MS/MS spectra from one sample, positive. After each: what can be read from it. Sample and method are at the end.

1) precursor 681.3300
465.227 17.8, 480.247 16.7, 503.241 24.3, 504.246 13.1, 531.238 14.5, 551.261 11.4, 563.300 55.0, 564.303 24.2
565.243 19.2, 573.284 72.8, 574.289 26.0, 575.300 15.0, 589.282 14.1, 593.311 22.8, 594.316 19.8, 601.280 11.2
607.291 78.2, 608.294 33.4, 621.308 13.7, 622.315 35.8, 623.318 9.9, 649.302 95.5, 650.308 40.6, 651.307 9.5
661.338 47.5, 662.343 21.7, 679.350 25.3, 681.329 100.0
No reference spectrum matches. No confident formula. Neutral losses: CH4O to 649.302, C2H4O2 to 621.308. Elutes at 373 s.

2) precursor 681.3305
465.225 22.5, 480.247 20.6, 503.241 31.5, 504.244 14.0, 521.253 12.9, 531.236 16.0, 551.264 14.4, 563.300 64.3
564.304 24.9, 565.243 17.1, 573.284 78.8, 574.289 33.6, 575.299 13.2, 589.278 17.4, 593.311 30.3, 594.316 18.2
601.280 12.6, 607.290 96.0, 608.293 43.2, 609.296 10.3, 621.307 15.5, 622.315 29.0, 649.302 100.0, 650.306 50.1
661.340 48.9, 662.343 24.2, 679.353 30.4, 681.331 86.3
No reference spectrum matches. No confident formula. Neutral losses: CH4O to 649.302, C2H4O2 to 621.307. Elutes at 374 s.

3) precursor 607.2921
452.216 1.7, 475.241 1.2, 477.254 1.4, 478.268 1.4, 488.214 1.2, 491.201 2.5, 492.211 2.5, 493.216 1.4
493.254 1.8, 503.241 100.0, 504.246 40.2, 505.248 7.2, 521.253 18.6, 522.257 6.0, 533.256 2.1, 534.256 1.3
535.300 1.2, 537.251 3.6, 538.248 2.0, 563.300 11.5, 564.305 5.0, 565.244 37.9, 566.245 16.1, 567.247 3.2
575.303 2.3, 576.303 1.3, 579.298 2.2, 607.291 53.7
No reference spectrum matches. No confident formula. Neutral losses: C3H6 to 565.244, CO2 to 563.300. Elutes at 375 s.

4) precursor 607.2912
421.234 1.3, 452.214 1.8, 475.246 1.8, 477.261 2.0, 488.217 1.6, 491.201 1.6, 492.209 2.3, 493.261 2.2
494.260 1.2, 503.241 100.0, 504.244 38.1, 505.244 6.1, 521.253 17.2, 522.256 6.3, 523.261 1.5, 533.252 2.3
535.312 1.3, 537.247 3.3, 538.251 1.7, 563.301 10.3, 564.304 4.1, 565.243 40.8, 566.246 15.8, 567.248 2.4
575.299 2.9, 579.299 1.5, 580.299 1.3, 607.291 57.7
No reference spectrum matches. No confident formula. Neutral losses: C3H6 to 565.243, CO2 to 563.301. Elutes at 376 s.

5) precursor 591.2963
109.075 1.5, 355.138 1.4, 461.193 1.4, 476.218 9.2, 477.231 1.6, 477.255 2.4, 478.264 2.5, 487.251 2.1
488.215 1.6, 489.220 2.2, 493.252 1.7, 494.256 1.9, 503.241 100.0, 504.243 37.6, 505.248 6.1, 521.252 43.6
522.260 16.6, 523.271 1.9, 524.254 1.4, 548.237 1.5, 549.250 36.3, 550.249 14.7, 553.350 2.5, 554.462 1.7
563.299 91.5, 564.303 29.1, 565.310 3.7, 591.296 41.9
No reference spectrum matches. No confident formula. Neutral losses: CO to 563.299, C3H6 to 549.250. Elutes at 377 s.

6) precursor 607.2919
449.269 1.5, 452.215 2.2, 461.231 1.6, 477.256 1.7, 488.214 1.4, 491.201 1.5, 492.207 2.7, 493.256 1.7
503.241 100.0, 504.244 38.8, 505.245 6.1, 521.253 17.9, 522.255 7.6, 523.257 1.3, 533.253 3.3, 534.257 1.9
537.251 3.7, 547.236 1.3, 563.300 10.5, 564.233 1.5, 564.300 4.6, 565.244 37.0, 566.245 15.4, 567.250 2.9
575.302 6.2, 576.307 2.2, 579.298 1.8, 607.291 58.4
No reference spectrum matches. No confident formula. Neutral losses: C3H6 to 565.244, CO2 to 563.300. Elutes at 378 s.

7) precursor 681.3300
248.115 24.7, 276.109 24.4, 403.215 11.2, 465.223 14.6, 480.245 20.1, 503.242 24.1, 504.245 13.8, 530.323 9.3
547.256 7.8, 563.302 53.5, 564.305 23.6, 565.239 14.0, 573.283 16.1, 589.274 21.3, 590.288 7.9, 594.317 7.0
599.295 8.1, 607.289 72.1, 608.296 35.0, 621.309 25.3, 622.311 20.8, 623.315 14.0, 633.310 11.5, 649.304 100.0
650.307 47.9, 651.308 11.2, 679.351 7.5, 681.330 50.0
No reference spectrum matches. No confident formula. Neutral losses: CH4O to 649.304, C2H4O2 to 621.309. Elutes at 378 s.

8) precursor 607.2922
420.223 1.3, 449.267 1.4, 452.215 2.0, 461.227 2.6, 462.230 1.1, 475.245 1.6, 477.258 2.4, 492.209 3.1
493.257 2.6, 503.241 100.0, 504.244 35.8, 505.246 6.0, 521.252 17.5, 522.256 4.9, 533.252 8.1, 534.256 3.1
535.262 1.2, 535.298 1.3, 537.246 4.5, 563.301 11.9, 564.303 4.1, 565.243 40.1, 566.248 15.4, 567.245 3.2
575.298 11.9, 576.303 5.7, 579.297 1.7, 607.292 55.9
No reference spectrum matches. No confident formula. Neutral losses: C3H6 to 565.243, CO2 to 563.301. Elutes at 380 s.

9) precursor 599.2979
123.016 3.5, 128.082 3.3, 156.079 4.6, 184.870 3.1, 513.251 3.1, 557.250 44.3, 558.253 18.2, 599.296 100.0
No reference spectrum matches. No confident formula. Neutral losses: C3H6 to 557.250. Small ions: 128.082 C5H10N3O+. Elutes at 380 s.

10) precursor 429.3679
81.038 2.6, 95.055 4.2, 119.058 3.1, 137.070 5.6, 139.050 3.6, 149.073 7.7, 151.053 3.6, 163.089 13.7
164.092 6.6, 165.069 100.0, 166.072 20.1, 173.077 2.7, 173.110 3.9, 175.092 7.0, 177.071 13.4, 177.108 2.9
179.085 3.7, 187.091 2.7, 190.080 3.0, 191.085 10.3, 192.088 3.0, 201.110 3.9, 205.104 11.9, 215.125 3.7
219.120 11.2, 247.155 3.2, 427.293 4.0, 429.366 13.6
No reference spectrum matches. Formula candidates: C24H49N2O4+ (34% of fragment height). Elutes at 400 s.

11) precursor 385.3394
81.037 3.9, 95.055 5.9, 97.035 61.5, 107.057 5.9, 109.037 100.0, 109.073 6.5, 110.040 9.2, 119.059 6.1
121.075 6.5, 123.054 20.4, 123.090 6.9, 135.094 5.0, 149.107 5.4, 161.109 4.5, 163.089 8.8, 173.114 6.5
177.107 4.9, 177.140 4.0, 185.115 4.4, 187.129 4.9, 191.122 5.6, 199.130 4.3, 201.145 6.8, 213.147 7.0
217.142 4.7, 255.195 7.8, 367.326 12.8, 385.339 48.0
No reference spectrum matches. No confident formula. Small ions: 149.107 C9H13N2+, 121.075 C7H9N2+. Elutes at 420 s.

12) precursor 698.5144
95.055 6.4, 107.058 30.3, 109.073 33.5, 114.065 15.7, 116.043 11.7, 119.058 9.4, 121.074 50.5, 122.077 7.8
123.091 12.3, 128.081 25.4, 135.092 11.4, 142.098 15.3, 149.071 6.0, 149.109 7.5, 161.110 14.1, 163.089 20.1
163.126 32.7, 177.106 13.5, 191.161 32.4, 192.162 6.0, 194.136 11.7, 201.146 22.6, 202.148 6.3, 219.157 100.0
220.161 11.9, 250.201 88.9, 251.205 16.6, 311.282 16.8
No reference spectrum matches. No confident formula. Small ions: 135.092 C8H11N2+, 123.091 C7H11N2+. Elutes at 426 s.

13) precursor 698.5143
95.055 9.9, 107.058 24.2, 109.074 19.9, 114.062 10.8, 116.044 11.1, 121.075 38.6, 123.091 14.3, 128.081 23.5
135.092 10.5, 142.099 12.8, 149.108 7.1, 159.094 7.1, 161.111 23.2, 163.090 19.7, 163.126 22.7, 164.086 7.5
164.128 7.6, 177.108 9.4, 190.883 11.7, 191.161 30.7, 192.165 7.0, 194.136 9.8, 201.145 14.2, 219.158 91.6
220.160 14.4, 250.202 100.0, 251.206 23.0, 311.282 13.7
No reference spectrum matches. No confident formula. Small ions: 149.108 C9H13N2+, 128.081 C5H10N3O+. Elutes at 428 s.

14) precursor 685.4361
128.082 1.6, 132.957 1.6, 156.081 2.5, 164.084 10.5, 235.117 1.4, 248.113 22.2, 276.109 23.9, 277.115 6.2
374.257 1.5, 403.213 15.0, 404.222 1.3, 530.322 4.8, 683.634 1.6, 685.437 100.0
Composition C42H63NaO4P+; not identified further. This ion alone may not settle the call. Elutes at 471 s.

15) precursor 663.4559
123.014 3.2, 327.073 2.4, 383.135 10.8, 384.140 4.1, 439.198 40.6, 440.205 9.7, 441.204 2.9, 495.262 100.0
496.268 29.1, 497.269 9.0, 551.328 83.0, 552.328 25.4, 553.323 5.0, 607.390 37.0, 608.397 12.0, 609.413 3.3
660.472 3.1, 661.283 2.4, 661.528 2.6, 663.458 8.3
Composition C42H64O4P+; not identified further. This scan alone may not settle the call. Elutes at 482 s.

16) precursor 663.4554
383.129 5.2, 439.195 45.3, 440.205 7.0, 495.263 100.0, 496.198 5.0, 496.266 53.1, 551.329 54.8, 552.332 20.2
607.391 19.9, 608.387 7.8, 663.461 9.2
Composition C42H64O4P+; not identified further. This scan alone may not settle the call. Elutes at 484 s.

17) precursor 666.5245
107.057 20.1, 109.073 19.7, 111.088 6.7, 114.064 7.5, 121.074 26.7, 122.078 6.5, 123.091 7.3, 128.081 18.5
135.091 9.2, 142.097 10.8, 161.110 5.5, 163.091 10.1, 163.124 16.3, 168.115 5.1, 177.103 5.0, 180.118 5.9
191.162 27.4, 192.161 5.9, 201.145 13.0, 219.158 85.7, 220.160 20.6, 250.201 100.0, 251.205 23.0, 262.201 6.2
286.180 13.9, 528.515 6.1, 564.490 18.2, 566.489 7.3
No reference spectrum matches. No confident formula. Small ions: 128.081 C5H10N3O+, 123.091 C7H11N2+. Elutes at 500 s.

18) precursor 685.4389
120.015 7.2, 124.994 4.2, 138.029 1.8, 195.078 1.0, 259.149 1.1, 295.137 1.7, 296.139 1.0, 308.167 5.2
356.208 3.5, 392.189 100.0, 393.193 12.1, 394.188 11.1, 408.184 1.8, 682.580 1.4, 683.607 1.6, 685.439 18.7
Tentatively Tris(2,4-di-tert-butylphenyl)phosphate, CC(C)(C)c1ccc(OP(=O)(Oc2ccc(C(C)(C)C)cc2C(C)(C)C)Oc2ccc(C(C)(C)C)cc2C(C)(C)C)c(C(C)(C)C)c1 (C42H63O4P, [M+Na]+). This ion alone may not settle the call. Confidence 0.54. Elutes at 509 s.

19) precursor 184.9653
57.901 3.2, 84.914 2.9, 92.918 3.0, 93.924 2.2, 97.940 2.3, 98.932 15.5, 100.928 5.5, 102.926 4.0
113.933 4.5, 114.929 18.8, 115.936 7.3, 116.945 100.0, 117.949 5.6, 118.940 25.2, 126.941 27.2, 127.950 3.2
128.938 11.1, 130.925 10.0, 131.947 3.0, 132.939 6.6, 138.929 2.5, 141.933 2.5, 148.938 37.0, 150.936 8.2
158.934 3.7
Likely inorganic or metal-containing ion. Confidence 0.80. Elutes at 579 s.

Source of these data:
Organism: Moorena bouillonii
Acquired on: impact HD
Material: cyanobacterial biomass
Setting: Guam
Latitude and longitude as deposited: 13.45 N, 144.66 E
Shrimp association: shrimp
Extract: dichloromethane-methanol (2:1)
Data set: Moorena bouillonii extracts
MassIVE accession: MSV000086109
